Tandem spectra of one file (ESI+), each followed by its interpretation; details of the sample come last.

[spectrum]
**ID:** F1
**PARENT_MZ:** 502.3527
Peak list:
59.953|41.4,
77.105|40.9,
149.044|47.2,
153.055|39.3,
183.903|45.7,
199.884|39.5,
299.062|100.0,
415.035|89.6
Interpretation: Best ion formula, uncertain: C30H48NO5+. Some main peaks are unassigned, so the spectrum may be mixed. RT = 1065 s Collision energy 23.

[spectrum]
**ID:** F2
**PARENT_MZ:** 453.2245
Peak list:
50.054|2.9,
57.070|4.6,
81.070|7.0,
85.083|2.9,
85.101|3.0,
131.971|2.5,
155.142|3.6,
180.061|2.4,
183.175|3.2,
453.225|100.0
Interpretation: Best ion formula, uncertain: C25H34NaO6+. A better scan would help confirm this. RT = 1065 s Collision energy 23.
Peak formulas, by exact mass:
- 57.070: C4H9+
- 81.070: C6H9+
- 85.101: C6H13+
- 155.142: C10H19O+
- 183.175: C12H23O+
- 453.225: precursor

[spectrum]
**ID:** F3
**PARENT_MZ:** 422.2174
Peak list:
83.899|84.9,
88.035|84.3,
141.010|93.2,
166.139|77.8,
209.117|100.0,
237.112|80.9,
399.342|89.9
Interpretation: Best ion formula, uncertain: C22H32NO7+. Some main peaks are unassigned, so the spectrum may be mixed. RT = 1066 s Collision energy 23.

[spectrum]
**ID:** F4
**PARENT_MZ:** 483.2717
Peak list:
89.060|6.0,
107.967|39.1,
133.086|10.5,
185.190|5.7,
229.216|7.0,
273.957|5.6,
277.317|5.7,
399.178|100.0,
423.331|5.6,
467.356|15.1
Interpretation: No formula scored well. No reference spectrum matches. RT = 1066 s Collision energy 23.

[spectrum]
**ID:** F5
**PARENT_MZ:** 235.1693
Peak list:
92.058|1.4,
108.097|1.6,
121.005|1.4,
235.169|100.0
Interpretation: Best ion formula, uncertain: C15H23O2+. A better scan would help confirm this. RT = 1066 s Collision energy 23.

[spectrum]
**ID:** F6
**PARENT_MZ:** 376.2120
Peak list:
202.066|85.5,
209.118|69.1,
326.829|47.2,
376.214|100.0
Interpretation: Best ion formula, uncertain: C21H30NO5+. RT = 1067 s Collision energy 23.
Peak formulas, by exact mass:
- 202.066: C15H8N+ (loss of C6H22O5)
- 209.118: C12H17O3+ (loss of C9H13NO2)
- 376.214: precursor

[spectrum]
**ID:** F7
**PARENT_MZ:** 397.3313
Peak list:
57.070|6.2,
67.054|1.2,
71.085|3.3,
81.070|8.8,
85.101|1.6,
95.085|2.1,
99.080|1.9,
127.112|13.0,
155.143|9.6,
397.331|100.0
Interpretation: Ion formula C24H45O4+; adduct and structure open. Likely class: Fatty Acyls. RT = 1067 s Collision energy 23.
Peak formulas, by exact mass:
- 57.070: C4H9+
- 67.054: C5H7+
- 71.085: C5H11+
- 81.070: C6H9+
- 85.101: C6H13+
- 95.085: C7H11+
- 99.080: C6H11O+
- 127.112: C8H15O+
- 155.143: C10H19O+
- 397.331: precursor
Candidates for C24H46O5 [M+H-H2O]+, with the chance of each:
- [2-(hydroxymethyl)-2-(octanoyloxymethyl)butyl] decanoate, CCCCCCCCCC(=O)OCC(CC)(CO)COC(=O)CCCCCCC, p=18%
- something else, p=82%

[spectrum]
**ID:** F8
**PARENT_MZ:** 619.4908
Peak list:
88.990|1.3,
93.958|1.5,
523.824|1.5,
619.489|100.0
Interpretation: Ion formula C36H68NaO6+; adduct and structure open. Another ion of the same compound would help confirm this. RT = 1067 s Collision energy 23.

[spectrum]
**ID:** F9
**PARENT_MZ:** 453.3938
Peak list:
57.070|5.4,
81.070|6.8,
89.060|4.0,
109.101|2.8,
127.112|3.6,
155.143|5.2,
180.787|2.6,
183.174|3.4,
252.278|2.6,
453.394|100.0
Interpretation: Best ion formula, uncertain: C28H53O4+. The spectrum may be mixed. RT = 1067 s Collision energy 23.
Peak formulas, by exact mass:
- 57.070: C4H9+
- 81.070: C6H9+
- 109.101: C8H13+
- 127.112: C8H15O+
- 155.143: C10H19O+
- 183.174: C12H23O+
- 453.394: precursor

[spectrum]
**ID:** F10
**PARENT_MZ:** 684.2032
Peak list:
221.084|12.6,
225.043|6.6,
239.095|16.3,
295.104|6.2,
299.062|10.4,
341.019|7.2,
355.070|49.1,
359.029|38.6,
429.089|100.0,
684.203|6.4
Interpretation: Likely siloxane background ion. RT = 1067 s Collision energy 23.

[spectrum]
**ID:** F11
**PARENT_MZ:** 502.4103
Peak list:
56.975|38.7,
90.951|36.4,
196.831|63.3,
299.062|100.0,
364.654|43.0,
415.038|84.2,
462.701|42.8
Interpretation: Likely siloxane background ion. A better scan would help confirm this. The spectrum may be mixed. RT = 1068 s Collision energy 23.

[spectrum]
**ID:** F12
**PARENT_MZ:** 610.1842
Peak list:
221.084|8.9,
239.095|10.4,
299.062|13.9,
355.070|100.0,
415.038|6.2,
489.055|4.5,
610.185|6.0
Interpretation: Likely siloxane background ion. RT = 1069 s Collision energy 23.

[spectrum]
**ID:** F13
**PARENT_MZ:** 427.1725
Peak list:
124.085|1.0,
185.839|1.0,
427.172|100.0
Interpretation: Best ion formula, uncertain: C22H28NaO7+. Another ion of the same compound would help confirm this. RT = 1069 s Collision energy 23.

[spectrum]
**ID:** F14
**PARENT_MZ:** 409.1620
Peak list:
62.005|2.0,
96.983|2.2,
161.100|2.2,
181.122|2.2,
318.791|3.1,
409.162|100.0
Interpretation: Best ion formula, uncertain: C22H26NaO6+. Another ion of the same compound would help confirm this. RT = 1069 s Collision energy 23.

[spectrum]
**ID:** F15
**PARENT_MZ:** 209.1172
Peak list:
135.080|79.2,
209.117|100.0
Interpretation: Ion C12H17O3+, likely [M+H]+ of C12H16O3; structure open. RT = 1069 s Collision energy 23.
Peak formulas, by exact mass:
- 135.080: C9H11O+ (loss of C3H6O2)
- 209.117: precursor

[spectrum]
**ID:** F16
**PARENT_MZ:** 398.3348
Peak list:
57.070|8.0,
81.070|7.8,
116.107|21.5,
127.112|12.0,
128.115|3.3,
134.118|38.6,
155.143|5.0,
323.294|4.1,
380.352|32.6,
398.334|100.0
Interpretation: Ion formula C24H45O4+; adduct and structure open. The selected precursor is its M+1 isotope peak. The spectrum may be mixed. RT = 1069 s Collision energy 23.

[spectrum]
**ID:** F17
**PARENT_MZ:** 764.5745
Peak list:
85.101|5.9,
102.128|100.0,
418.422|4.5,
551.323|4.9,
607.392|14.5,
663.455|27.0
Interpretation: No formula scored well. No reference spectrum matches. RT = 1070 s Collision energy 23.

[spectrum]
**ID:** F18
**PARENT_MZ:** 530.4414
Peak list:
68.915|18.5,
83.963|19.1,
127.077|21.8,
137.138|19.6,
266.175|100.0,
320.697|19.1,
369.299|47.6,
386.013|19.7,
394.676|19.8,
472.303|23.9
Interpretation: Best ion formula, uncertain: C30H60NO6+. Some main peaks are unassigned, so the spectrum may be mixed. RT = 1070 s Collision energy 23.

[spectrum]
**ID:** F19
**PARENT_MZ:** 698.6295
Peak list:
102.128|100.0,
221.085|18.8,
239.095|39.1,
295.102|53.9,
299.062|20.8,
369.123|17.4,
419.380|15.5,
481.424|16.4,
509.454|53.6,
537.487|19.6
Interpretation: Ion formula C42H84NO6+; adduct and structure open. A better scan would help confirm this. RT = 1070 s Collision energy 23.

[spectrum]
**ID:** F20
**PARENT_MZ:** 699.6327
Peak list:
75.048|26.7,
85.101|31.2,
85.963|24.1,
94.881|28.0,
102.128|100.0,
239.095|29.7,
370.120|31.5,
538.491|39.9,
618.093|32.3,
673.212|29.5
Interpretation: Best ion formula, uncertain: C42H84NO6+. The selected precursor is its M+1 isotope peak. RT = 1071 s Collision energy 23.

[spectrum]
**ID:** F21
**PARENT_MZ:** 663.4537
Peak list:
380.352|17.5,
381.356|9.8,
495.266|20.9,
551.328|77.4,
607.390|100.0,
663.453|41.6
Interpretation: [M+H]+ of C42H63O4P, probably Tris(2,4-di-tert-butylphenyl)phosphate, CC(C)(C)c1ccc(OP(=O)(Oc2ccc(C(C)(C)C)cc2C(C)(C)C)Oc2ccc(C(C)(C)C)cc2C(C)(C)C)c(C(C)(C)C)c1. Likely class: Organic phosphoric acids and derivatives. RT = 1071 s Collision energy 23.
Peak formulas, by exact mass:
- 495.266: C30H40O4P+ (loss of C12H24)
- 551.328: C34H48O4P+ (loss of C8H16)
- 607.390: C38H56O4P+ (loss of C4H8)
- 663.453: precursor
Candidates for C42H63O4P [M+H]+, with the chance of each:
- Tris(2,4-di-tert-butylphenyl)phosphate, CC(C)(C)c1ccc(OP(=O)(Oc2ccc(C(C)(C)C)cc2C(C)(C)C)Oc2ccc(C(C)(C)C)cc2C(C)(C)C)c(C(C)(C)C)c1, p=78%
- something else, p=22%

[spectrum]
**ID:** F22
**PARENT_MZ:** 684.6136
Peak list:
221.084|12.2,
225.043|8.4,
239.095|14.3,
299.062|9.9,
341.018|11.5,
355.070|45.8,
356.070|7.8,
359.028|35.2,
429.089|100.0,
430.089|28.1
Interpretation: Likely siloxane background ion. The spectrum may be mixed. RT = 1071 s Collision energy 23.

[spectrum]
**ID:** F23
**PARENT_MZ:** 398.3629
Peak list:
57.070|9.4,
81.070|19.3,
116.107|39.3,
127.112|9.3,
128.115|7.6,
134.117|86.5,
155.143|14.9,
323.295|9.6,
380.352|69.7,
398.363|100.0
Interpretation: Tentatively the lipid FA 18:1 amide of diisopropanolamine (C24H47NO3, [M+H]+). RT = 1072 s Collision energy 23.
Peak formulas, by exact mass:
- 57.070: C4H9+
- 81.070: C6H9+
- 116.107: C6H14NO+
- 127.112: C8H15O+
- 134.117: C6H16NO2+
- 155.143: C10H19O+
- 323.295: C21H39O2+ (loss of C3H9NO)
- 380.352: C24H46NO2+ (loss of H2O)
- 398.363: precursor

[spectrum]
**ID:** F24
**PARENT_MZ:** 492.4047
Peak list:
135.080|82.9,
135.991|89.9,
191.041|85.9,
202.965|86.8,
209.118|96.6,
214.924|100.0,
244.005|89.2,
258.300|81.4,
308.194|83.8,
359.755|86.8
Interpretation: Best ion formula, uncertain: C30H54NO4+. Some main peaks are unassigned, so the spectrum may be mixed. RT = 1072 s Collision energy 23.

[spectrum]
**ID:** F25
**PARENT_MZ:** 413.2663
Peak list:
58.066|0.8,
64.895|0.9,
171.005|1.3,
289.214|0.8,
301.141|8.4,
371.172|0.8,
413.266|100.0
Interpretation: Tentatively Dioctyl Phthalate, CCCCCCCCOC(=O)c1ccccc1C(=O)OCCCCCCCC or a related isomer (C24H38O4, [M+Na]+). Likely class: Benzene and substituted derivatives. RT = 1073 s Collision energy 23.
Peak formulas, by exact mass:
- 289.214: C17H30NaO2+ (loss of C7H8O2)
- 301.141: C16H22NaO4+ (loss of C8H16)
- 413.266: precursor
Candidates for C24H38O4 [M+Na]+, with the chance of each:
- Dioctyl Phthalate, CCCCCCCCOC(=O)c1ccccc1C(=O)OCCCCCCCC, p=53%
- Diisooctyl phthalate, CC(C)CCCCCOC(=O)c1ccccc1C(=O)OCCCCCC(C)C, p=11%
- something else, p=36%

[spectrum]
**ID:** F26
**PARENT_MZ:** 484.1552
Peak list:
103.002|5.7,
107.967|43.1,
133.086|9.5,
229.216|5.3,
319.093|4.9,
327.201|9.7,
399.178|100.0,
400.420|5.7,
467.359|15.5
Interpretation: No formula scored well. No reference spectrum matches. The spectrum may be mixed. RT = 1073 s Collision energy 23.

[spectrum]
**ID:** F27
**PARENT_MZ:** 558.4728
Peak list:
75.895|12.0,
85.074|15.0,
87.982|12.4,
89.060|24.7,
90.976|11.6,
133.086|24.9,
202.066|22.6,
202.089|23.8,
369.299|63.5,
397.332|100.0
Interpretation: Best ion formula, uncertain: C32H64NO6+. RT = 1074 s Collision energy 23.
Peak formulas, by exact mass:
- 369.299: C22H41O4+ (loss of C10H23NO2)
- 397.332: C24H45O4+ (loss of C8H19NO2)

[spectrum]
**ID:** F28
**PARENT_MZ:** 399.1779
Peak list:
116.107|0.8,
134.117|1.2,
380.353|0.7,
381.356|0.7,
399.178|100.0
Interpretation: Best ion formula, uncertain: C21H28NaO6+. Another ion of the same compound would help confirm this. RT = 1074 s Collision energy 23.

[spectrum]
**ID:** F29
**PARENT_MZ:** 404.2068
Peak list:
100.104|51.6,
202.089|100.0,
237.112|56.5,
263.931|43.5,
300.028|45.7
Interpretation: Best ion formula, uncertain: C22H30NO6+. Some main peaks are unassigned, so the spectrum may be mixed. RT = 1074 s Collision energy 23.

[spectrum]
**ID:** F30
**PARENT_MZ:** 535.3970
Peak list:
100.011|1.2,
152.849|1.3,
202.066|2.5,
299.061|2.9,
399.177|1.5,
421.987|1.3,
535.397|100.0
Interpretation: Best ion formula, uncertain: C30H56NaO6+. Another ion of the same compound would help confirm this. RT = 1075 s Collision energy 23.

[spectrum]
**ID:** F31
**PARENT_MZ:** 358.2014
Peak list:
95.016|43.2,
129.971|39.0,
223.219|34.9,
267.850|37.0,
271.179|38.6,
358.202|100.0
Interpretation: Best ion formula, uncertain: C21H28NO4+. RT = 1075 s Collision energy 23.

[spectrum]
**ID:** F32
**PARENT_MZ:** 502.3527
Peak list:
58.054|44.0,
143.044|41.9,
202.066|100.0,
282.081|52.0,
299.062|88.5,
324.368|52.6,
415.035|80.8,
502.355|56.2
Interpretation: Likely siloxane background ion. A better scan would help confirm this. RT = 1076 s Collision energy 23.

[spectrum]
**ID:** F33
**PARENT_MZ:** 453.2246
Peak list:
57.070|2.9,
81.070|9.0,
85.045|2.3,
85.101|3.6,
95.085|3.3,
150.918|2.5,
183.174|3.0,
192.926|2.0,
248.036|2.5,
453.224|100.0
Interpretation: Best ion formula, uncertain: C25H34NaO6+. RT = 1076 s Collision energy 23.
Peak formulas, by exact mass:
- 57.070: C4H9+
- 81.070: C6H9+
- 85.101: C6H13+
- 95.085: C7H11+
- 183.174: C12H23O+
- 453.224: precursor
Candidates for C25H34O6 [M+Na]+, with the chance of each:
- Erectquione C, CC(C)=CCC1=C(OC(=O)C(C)C)C(=O)C2=C(C1=O)C1CC(C)(CCC1C(C)(C)O)O2, p=13%
- something else, p=87%

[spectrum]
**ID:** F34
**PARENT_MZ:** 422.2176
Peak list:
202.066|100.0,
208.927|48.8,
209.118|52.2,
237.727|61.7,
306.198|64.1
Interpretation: Best ion formula, uncertain: C22H32NO7+. Some main peaks are unassigned, so the spectrum may be mixed. RT = 1076 s Collision energy 23.

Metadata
Organism or sample type: Homo sapiens
Acquired on: Thermo Orbitrap Exploris 240
Study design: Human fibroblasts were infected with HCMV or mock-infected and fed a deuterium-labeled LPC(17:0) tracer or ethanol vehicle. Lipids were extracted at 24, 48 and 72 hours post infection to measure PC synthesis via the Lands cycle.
Sample: time: 48 hours post infection; material: cultured fibroblast cells; strain: HFF-hTERT fibroblasts; treatment: mock infection
Title: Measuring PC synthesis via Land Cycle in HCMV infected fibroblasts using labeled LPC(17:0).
